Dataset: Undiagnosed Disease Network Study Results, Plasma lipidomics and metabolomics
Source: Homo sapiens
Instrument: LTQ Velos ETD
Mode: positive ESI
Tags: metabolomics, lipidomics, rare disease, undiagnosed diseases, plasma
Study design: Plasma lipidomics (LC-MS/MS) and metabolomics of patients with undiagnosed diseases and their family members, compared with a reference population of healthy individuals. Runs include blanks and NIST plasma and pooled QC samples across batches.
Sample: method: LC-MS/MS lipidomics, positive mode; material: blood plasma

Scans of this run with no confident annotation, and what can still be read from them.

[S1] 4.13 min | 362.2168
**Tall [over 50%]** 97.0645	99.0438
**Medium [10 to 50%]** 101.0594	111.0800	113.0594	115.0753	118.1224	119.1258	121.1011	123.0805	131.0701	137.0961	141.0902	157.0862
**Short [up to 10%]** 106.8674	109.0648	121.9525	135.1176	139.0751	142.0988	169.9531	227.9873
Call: Ion formula C17H32NO7+; adduct and structure open. This scan alone may not settle the call. Estimated probability 0.95.
Annotated peaks: 157.0862 = C8H13O3+ | 141.0902 = C8H13O2+ | 139.0751 = C8H11O2+ | 137.0961 = C9H13O+ | 135.1176 = C10H15+ | 131.0701 = C6H11O3+ | 123.0805 = C8H11O+ | 121.1011 = C9H13+ | 115.0753 = C6H11O2+ | 113.0594 = C6H9O2+ | 111.0800 = C7H11O+ | 109.0648 = C7H9O+ | 101.0594 = C5H9O2+ | 99.0438 = C5H7O2+ | 97.0645 = C6H9O+

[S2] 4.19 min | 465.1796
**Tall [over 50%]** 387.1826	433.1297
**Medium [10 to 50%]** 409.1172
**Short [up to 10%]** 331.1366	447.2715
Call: Mass differences fit C4H8 to 409.1172. Candidate ion formulas, none certain: C29H25N2O4+ (score 0.28, explains 86%); C21H29N4O6S+ (score 0.24, explains 89%).

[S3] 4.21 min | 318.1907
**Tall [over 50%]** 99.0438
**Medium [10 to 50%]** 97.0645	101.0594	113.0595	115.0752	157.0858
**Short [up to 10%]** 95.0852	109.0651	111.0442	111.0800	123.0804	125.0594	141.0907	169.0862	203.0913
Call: Ion C15H28NO6+, likely [M+NH4]+ of C15H24O6; structure open. Estimated probability 0.88.
Candidates for C15H24O6 [M+NH4]+, with the chance of each: CC=COC1C(C2COC(C)(C)O2)OC2OC(C)(C)OC21, p=0.11 | none of these, p=0.89
Annotated peaks: 203.0913 = C9H15O5+ (loss of C6H13NO) | 169.0862 = C9H13O3+ (loss of C6H15NO3) | 157.0858 = C8H13O3+ (loss of C7H15NO3) | 141.0907 = C8H13O2+ (loss of C7H15NO4) | 125.0594 = C7H9O2+ (loss of C8H19NO4) | 123.0804 = C8H11O+ (loss of C7H17NO5) | 115.0752 = C6H11O2+ | 113.0595 = C6H9O2+ | 111.0800 = C7H11O+ | 111.0442 = C6H7O2+ | 109.0651 = C7H9O+ | 101.0594 = C5H9O2+ | 99.0438 = C5H7O2+ | 97.0645 = C6H9O+ | 95.0852 = C7H11+

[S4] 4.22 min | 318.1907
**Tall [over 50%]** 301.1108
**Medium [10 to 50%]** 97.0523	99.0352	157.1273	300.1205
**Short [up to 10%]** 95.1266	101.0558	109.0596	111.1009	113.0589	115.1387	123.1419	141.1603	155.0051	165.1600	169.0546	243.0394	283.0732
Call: Ion formula C15H28NO6+; adduct and structure open. This scan alone may not settle the call. Much of the strong signal is not assigned to this ion.

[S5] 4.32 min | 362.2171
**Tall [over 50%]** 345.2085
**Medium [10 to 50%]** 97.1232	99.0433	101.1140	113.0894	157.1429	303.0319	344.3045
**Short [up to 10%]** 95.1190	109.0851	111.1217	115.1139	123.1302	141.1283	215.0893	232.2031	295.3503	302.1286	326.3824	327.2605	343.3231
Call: Ion formula C17H32NO7+; adduct and structure open. This scan alone may not settle the call. Much of the strong signal is not assigned to this ion.

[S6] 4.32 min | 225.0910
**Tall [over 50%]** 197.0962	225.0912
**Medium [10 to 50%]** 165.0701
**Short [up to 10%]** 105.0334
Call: [M+H-H2O]+ of C15H14O3; best candidate, uncertain: methyl 2-hydroxy-2,2-diphenylacetate, COC(=O)C(O)(c1ccccc1)c1ccccc1. Estimated probability 0.69.
Candidates for C15H14O3 [M+H-H2O]+, with the chance of each: methyl 2-hydroxy-2,2-diphenylacetate, COC(=O)C(O)(c1ccccc1)c1ccccc1, p=0.69 | none of these, p=0.31
Annotated peaks: 225.0912 = C15H13O2+ precursor | 197.0962 = C14H13O+ (loss of CO) | 165.0701 = C13H9+ (loss of C2H4O2) | 105.0334 = C7H5O+ (loss of C8H8O)

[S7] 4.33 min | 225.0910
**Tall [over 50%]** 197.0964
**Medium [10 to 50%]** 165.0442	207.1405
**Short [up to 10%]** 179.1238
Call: [M+H-H2O]+ of C15H14O3; best candidate, uncertain: methyl 2-hydroxy-2,2-diphenylacetate, COC(=O)C(O)(c1ccccc1)c1ccccc1. This scan alone may not settle the call. Estimated probability 0.63.
Candidates for C15H14O3 [M+H-H2O]+, with the chance of each: methyl 2-hydroxy-2,2-diphenylacetate, COC(=O)C(O)(c1ccccc1)c1ccccc1, p=0.63 | none of these, p=0.37
Annotated peaks: 197.0964 = C14H13O+ (loss of CO)

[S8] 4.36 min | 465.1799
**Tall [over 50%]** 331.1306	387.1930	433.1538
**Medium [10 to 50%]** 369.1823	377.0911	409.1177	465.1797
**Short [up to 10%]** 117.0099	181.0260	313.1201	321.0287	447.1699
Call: Mass differences fit CH4O to 433.1538, C4H8 to 409.1177. Candidate ion formulas, none certain: C20H35O8P2+ (score 0.54, explains 100%). The first would be C20H34O8P2 as [M+H]+. Under C20H35O8P2+: fragment formulas: 447.1699 C20H33O7P2+, 433.1538 C19H31O7P2+, 409.1177 C16H27O8P2+, 377.0911 C15H23O7P2+, 369.1823 C19H30O5P+, 321.0287 C11H15O7P2+, 313.1201 C15H22O5P+, 181.0260 C5H10O5P+.

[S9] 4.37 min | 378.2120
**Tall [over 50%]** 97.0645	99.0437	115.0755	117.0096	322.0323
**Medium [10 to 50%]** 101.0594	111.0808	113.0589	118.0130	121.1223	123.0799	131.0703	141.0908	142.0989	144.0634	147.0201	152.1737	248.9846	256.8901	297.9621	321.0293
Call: Tentative composition C17H32NO8+. This spectrum alone may not be enough to confirm it. Estimated probability 0.55.
Annotated peaks: 141.0908 = C8H13O2+ | 131.0703 = C6H11O3+ | 123.0799 = C8H11O+ | 115.0755 = C6H11O2+ | 113.0589 = C6H9O2+ | 111.0808 = C7H11O+ | 101.0594 = C5H9O2+ | 99.0437 = C5H7O2+ | 97.0645 = C6H9O+

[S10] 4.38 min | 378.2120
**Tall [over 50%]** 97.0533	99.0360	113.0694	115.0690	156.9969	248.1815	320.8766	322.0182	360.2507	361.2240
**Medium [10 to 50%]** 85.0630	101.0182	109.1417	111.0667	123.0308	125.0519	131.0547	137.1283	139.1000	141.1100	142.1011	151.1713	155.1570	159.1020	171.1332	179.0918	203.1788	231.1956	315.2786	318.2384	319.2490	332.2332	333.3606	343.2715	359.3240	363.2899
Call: Low-mass fragments fit 159.1020 C8H15O3+.

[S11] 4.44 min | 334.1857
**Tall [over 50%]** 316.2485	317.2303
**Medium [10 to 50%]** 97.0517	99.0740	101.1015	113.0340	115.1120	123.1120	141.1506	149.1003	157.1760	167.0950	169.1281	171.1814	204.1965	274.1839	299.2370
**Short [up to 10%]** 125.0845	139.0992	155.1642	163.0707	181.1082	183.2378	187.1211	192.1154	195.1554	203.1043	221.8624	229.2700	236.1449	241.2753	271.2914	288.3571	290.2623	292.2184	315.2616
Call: Ion formula C15H28NO7+; adduct and structure open. This scan alone may not settle the call. Much of the strong signal is not assigned to this ion.

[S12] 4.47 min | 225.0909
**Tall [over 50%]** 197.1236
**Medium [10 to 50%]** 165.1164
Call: Ion formula C15H13O2+; adduct and structure open. This scan alone may not settle the call. Much of the strong signal is not assigned to this ion.

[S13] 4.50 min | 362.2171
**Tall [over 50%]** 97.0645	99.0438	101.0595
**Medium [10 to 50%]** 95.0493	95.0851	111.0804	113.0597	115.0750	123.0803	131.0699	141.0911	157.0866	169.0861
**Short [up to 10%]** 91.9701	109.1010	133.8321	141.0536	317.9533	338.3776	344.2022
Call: Ion C17H32NO7+, likely [M+NH4]+ of C17H28O7; structure open. Estimated probability 0.79.
Annotated peaks: 169.0861 = C9H13O3+ (loss of C8H19NO4) | 157.0866 = C8H13O3+ | 141.0911 = C8H13O2+ | 141.0536 = C7H9O3+ | 131.0699 = C6H11O3+ | 123.0803 = C8H11O+ | 115.0750 = C6H11O2+ | 113.0597 = C6H9O2+ | 111.0804 = C7H11O+ | 109.1010 = C8H13+ | 101.0595 = C5H9O2+ | 99.0438 = C5H7O2+ | 97.0645 = C6H9O+ | 95.0851 = C7H11+ | 95.0493 = C6H7O+

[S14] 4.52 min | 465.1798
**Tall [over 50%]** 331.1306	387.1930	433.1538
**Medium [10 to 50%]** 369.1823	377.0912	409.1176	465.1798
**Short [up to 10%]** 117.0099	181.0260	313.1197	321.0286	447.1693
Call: Mass differences fit CH4O to 433.1538, C4H8 to 409.1176. Candidate ion formulas, none certain: C20H35O8P2+ (score 0.60, explains 100%). The first would be C20H34O8P2 as [M+H]+. Under C20H35O8P2+: fragment formulas: 447.1693 C20H33O7P2+, 433.1538 C19H31O7P2+, 409.1176 C16H27O8P2+, 377.0912 C15H23O7P2+, 369.1823 C19H30O5P+, 321.0286 C11H15O7P2+, 313.1197 C15H22O5P+, 181.0260 C5H10O5P+.

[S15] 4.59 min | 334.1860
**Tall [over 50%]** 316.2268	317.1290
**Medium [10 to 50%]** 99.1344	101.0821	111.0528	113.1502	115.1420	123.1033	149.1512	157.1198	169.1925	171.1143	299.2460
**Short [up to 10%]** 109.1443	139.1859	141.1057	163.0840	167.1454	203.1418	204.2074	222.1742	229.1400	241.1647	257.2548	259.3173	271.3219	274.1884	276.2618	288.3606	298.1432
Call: Ion formula C15H28NO7+; adduct and structure open. This scan alone may not settle the call. Much of the strong signal is not assigned to this ion.

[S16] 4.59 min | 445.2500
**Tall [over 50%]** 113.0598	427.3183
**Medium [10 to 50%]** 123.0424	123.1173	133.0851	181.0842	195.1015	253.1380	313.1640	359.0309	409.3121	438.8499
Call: Low-mass fragments fit 123.1173 C9H15+, 113.0598 C6H9O2+.
